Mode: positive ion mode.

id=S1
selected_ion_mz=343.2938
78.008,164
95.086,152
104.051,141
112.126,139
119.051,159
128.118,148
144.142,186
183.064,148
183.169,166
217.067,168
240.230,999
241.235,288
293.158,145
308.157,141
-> Tentative composition C19H39N2O3+. Some main peaks are unassigned, so the spectrum may be mixed. Elutes at 4.4 min.

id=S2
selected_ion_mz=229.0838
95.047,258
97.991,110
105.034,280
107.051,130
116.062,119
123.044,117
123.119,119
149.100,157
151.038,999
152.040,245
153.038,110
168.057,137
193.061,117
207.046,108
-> Likely formula C12H14O3 ([M+Na]+, ion C12H14NaO3+). Elutes at 4.5 min.

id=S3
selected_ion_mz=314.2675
107.084,68
109.028,66 C6H5O2+
123.115,112
134.106,64
140.146,68
150.126,76
158.113,69
168.137,999 C10H18NO+
169.142,126
175.129,82
186.147,138
194.013,64
236.248,65
263.083,64
-> Tentative composition C18H36NO3+. Confidence 0.69. Elutes at 4.8 min.

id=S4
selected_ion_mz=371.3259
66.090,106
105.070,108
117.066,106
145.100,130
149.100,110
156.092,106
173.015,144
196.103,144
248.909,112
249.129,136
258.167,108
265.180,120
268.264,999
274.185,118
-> Formula candidates: C21H43N2O3+, score 0.27. Small ions: 145.100 C11H13+, 105.070 C8H9+. Elutes at 4.9 min.

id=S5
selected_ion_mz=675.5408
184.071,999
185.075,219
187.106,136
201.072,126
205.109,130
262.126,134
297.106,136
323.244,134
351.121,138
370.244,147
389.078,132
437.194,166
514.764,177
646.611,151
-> Tentative composition C37H76N2O6P+. Some main peaks are unassigned, so the spectrum may be mixed. Elutes at 5.2 min.

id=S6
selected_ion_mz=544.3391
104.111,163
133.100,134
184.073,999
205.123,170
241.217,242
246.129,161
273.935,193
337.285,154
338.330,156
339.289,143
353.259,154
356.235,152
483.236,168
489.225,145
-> Tentative composition C28H51NO7P+. Elutes at 5.4 min.

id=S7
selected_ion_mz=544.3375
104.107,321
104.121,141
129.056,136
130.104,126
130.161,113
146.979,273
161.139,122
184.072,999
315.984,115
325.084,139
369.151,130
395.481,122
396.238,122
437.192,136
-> Tentative composition C28H51NO7P+. A better scan would help confirm this. Elutes at 5.5 min.

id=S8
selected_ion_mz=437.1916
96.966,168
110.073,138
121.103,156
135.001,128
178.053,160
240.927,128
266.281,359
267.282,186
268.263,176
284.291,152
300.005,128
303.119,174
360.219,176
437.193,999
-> Tentative composition C24H30NaO6+. A better scan would help confirm this. Some main peaks are unassigned, so the spectrum may be mixed. Elutes at 5.5 min.

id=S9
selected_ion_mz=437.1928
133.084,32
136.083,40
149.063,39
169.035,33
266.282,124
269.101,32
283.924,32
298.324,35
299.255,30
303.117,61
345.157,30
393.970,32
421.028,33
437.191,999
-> Tentative composition C24H30NaO6+. A better scan would help confirm this. Elutes at 5.6 min.

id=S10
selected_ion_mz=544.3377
104.106,244
133.086,153
146.981,170
165.094,122
176.991,166
184.072,999
185.080,126 C9H13O4+
207.997,149
229.089,123 C17H11N+•
337.270,140
339.292,223 C24H37N+•
340.291,113
362.671,111
483.246,217
-> Tentative composition C28H51NO7P+. A better scan would help confirm this. Confidence 0.80. Elutes at 5.7 min.

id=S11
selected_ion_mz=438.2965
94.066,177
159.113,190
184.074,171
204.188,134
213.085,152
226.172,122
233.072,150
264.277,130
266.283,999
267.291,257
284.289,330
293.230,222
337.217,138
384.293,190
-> Tentative composition C21H45NO6P+. A better scan would help confirm this. Elutes at 6.0 min.

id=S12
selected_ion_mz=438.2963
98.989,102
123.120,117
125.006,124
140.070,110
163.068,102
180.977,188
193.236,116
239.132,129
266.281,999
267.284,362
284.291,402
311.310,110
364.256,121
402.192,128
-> Tentative composition C21H45NO6P+. A better scan would help confirm this. Elutes at 6.2 min.

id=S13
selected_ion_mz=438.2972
98.985,37
155.009,80
266.283,999 C18H36N+
267.287,144
284.293,181 C18H38NO+
285.297,39
364.258,38
-> Likely formula C21H44NO6P ([M+H]+, ion C21H45NO6P+). A better scan would help confirm this. Confidence 0.81. Elutes at 6.4 min.

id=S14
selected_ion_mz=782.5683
124.999,65 C2H6O4P+
146.980,195
180.889,59
184.073,999
185.078,58
342.312,58
365.285,58 C26H37O+
438.293,79
482.327,67 C23H49NO7P+
577.509,61
599.500,161 C39H67O4+
723.486,126
743.161,80
782.569,142 precursor
-> Likely formula C44H80NO8P ([M+H]+, ion C44H81NO8P+). Class: Glycerophospholipids. Confidence 0.75. Elutes at 6.4 min.

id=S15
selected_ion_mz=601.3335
105.110,71
133.087,112
155.009,428
261.032,103
305.206,71
321.238,89
321.346,71
332.251,69
333.148,71
341.304,999 C21H41O3+
341.375,74
342.305,419
343.306,72
361.027,75
-> Likely the lipid LPI 18:0 (C27H53O12P, [M+H]+). A better scan would help confirm this. Confidence 0.70. Elutes at 6.4 min.

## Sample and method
Organism listed for the study: Pseudomonas aeruginosa group
Instrument: maXis
Health: cystic fibrosis
Material: sputum (uncultured)
Title: WinCF pH Experiments
